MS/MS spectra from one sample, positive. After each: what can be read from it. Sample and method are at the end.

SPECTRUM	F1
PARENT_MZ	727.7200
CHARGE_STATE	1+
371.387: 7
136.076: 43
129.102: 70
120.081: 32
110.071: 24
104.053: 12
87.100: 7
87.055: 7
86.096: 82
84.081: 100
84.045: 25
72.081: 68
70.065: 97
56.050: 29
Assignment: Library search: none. Tentative formulas, best first: C45H96N2O2P+ 0.10. Small ions: 136.076 C8H10NO+, 129.102 C6H13N2O+, 120.081 C8H10N+, 110.071 C5H8N3+, 87.055 C3H7N2O+, 86.096 C5H12N+, 84.081 C5H10N+, 84.045 C4H6NO+, 72.081 C4H10N+, 70.065 C4H8N+, 56.050 C3H6N+. Elutes at 4.3 min.

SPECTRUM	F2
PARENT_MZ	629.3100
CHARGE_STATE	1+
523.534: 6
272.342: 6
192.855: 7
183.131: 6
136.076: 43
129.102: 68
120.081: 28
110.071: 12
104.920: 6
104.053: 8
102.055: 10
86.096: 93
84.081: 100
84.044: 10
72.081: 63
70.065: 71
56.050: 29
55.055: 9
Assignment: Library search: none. Tentative formulas, best first: C30H49N2O10S+ 0.11. Small ions: 136.076 C8H10NO+, 129.102 C6H13N2O+, 120.081 C8H10N+, 110.071 C5H8N3+, 102.055 C4H8NO2+, 86.096 C5H12N+, 84.081 C5H10N+, 84.044 C4H6NO+, 72.081 C4H10N+, 70.065 C4H8N+, 56.050 C3H6N+, 55.055 C4H7+. Elutes at 4.3 min.

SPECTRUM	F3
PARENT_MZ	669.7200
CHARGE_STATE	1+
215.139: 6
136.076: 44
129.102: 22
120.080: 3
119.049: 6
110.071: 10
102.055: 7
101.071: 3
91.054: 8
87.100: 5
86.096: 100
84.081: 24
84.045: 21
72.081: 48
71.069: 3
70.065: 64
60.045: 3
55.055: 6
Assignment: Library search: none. No formula scored well. Small ions: 136.076 C8H10NO+, 129.102 C6H13N2O+, 110.071 C5H8N3+, 102.055 C4H8NO2+, 91.054 C7H7+, 86.096 C5H12N+, 84.081 C5H10N+, 84.045 C4H6NO+, 72.081 C4H10N+, 70.065 C4H8N+, 55.055 C4H7+. Elutes at 4.3 min.

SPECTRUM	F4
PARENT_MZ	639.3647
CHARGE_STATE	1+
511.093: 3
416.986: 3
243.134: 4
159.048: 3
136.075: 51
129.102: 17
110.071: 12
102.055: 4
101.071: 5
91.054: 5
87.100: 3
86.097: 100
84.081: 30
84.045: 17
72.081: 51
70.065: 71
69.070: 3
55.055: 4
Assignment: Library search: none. Tentative formulas, best first: C36H51N2O8+ 0.15. Small ions: 136.075 C8H10NO+, 129.102 C6H13N2O+, 110.071 C5H8N3+, 101.071 C4H9N2O+, 86.097 C5H12N+, 84.081 C5H10N+, 84.045 C4H6NO+, 72.081 C4H10N+, 70.065 C4H8N+. Elutes at 4.4 min.

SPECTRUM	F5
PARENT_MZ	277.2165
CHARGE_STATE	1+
277.216: 100 <precursor>
213.921: 7
149.132: 11 <C11H17+>
147.117: 10 <C11H15+>
135.117: 26 <C10H15+>
133.101: 10 <C10H13+>
121.101: 14 <C9H13+>
109.101: 8 <C8H13+>
107.086: 12 <C8H11+>
105.070: 6 <C8H9+>
95.086: 14 <C7H11+>
93.070: 47 <C7H9+>
91.054: 8 <C7H7+>
83.086: 6 <C6H11+>
81.070: 23 <C6H9+>
79.054: 23 <C6H7+>
67.055: 12 <C5H7+>
55.055: 9 <C4H7+>
Assignment: Probably FA 18:3;O, C18H30O3, as [M+H-H2O]+. Confidence 0.72. Elutes at 4.4 min.

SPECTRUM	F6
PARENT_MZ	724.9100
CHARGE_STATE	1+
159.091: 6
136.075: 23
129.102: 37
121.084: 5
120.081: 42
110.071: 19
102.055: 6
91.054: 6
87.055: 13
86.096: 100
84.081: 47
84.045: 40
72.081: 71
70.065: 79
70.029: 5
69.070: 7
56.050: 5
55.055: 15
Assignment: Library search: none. No formula scored well. Small ions: 159.091 C10H11N2+, 136.075 C8H10NO+, 129.102 C6H13N2O+, 120.081 C8H10N+, 110.071 C5H8N3+, 102.055 C4H8NO2+, 91.054 C7H7+, 87.055 C3H7N2O+, 86.096 C5H12N+, 84.081 C5H10N+, 84.045 C4H6NO+, 72.081 C4H10N+, 70.065 C4H8N+, 69.070 C5H9+, 56.050 C3H6N+, 55.055 C4H7+. Elutes at 4.6 min.

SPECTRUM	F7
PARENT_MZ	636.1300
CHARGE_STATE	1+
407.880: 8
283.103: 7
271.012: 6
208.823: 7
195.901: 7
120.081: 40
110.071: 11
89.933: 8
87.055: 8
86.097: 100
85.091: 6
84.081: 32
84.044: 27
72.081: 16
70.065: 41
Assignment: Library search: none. No formula scored well. Small ions: 120.081 C8H10N+, 110.071 C5H8N3+, 87.055 C3H7N2O+, 86.097 C5H12N+, 84.081 C5H10N+, 84.044 C4H6NO+, 72.081 C4H10N+, 70.065 C4H8N+. Elutes at 4.6 min.

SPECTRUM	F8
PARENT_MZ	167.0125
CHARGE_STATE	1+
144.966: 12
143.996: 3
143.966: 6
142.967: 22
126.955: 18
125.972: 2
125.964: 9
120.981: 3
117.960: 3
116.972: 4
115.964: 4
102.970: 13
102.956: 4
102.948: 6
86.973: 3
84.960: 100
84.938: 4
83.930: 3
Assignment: Reads as inorganic or metal-containing ion. Confidence 0.80. Elutes at 4.7 min.

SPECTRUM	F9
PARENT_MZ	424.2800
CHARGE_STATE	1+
424.282: 17 <precursor>
406.271: 12 <C20H41NO5P+ loss of H2O>
270.279: 43 <C17H36NO+>
253.272: 10
252.268: 100 <C17H34N+>
84.081: 6 <C5H10N+>
67.054: 4 <C5H7+>
Assignment: Likely formula C20H42NO6P ([M+H]+, ion C20H43NO6P+). Confidence 0.90. Elutes at 6.0 min.

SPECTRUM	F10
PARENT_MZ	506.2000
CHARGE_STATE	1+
465.168: 6
419.676: 5
265.106: 5 <C14H17O5+>
244.953: 4
243.021: 4
226.940: 18
184.073: 9
131.034: 19 <C5H7O4+>
124.999: 5
118.058: 3
104.107: 100
100.953: 3
86.097: 9
73.900: 3
Assignment: Tentative composition C25H32NO10+. Another ion of the same compound would help confirm this. Confidence 0.60. Elutes at 6.1 min.

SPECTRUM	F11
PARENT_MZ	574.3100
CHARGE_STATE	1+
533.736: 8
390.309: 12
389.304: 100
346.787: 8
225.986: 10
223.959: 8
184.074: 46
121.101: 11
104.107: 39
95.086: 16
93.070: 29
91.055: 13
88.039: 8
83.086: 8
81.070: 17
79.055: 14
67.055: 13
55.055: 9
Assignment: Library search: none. No formula scored well. Small ions: 121.101 C9H13+, 104.107 C5H14NO+, 95.086 C7H11+, 93.070 C7H9+, 91.055 C7H7+, 88.039 C3H6NO2+, 83.086 C6H11+, 81.070 C6H9+, 79.055 C6H7+, 67.055 C5H7+, 55.055 C4H7+. Elutes at 6.5 min.

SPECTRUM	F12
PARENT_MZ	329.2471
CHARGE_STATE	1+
329.247: 100 <precursor>
311.236: 11
293.227: 11 <C22H29+ loss of 2 H2O>
209.133: 7
173.131: 8
145.101: 10 <C11H13+>
133.101: 9 <C10H13+>
131.086: 28 <C10H11+>
129.070: 7 <C10H9+>
121.101: 8 <C9H13+>
119.086: 12 <C9H11+>
117.070: 25 <C9H9+>
107.085: 12 <C8H11+>
105.070: 6 <C8H9+>
95.085: 12 <C7H11+>
93.070: 11 <C7H9+>
81.070: 11 <C6H9+>
67.055: 10 <C5H7+>
Assignment: Probably FA 22:5;O, C22H34O3, as [M+H-H2O]+. Confidence 0.79. Elutes at 6.9 min.

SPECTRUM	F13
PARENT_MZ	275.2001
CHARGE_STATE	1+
275.200: 100 <precursor>
219.173: 18
195.925: 11
159.117: 13 <C12H15+>
147.116: 12 <C11H15+>
146.017: 11
133.101: 50 <C10H13+>
119.086: 18 <C9H11+>
95.922: 10
91.055: 12 <C7H7+>
88.076: 17
66.048: 13
55.978: 10
Assignment: Tentative composition C18H27O2+. May be an in-source fragment. Confidence 0.89. Elutes at 7.1 min.

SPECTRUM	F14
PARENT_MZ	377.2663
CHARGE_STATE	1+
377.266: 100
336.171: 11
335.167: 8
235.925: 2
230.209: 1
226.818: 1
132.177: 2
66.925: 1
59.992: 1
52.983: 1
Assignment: The ion is C21H38NaO4+. Another ion of the same compound would help confirm this. Elutes at 7.3 min.

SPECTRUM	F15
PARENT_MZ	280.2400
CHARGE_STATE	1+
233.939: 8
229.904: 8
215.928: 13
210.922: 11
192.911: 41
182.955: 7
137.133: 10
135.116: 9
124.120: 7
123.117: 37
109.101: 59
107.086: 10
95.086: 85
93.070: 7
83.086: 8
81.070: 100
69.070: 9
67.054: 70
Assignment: Tentative composition C16H35KN+. Another ion of the same compound would help confirm this. Elutes at 7.5 min.

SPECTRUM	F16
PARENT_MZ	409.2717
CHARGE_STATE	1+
381.091: 6
252.212: 6
189.005: 6
176.065: 5
169.026: 100 <C4H10O5P+>
113.000: 72 <CH6O4P+>
97.101: 12 <C7H13+>
79.107: 5
71.086: 6 <C5H11+>
69.070: 6 <C5H9+>
57.070: 8 <C4H9+>
57.034: 10 <C3H5O+>
Assignment: Likely formula C20H41O6P ([M+H]+, ion C20H42O6P+). Confidence 0.88. Elutes at 8.4 min.
Structure candidates for C20H41O6P [M+H]+, most likely first: CCCCCCCCCCCCCCCC1OCC(COP(=O)(O)OC)O1 (in silico) (0.19); something else (0.81)

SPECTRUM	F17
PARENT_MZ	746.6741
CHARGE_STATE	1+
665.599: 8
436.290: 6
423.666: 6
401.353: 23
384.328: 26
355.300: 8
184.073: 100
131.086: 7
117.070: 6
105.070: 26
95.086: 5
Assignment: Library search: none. No formula scored well. Small ions: 131.086 C10H11+, 117.070 C9H9+, 105.070 C8H9+, 95.086 C7H11+. Elutes at 8.9 min.

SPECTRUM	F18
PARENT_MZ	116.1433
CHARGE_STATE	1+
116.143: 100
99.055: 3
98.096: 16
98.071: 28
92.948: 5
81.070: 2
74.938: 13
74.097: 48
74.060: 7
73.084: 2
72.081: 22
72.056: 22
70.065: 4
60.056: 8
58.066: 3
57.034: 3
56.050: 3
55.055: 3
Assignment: Likely formula C7H17N ([M+H]+, ion C7H18N+). Elutes at 11.8 min.

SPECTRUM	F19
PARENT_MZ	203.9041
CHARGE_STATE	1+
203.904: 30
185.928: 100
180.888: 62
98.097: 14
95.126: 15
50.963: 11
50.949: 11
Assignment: Reads as inorganic or metal-containing ion. Confidence 0.65. Elutes at 12.4 min.

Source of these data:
Sample origin: Mus musculus
Mass spectrometer: Q Exactive
Extract: methanol-water (1:1)
Material: uterine cervix
Sex: female
Method: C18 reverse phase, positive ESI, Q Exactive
Dataset: ABX 3D Mouse Plates 17-21
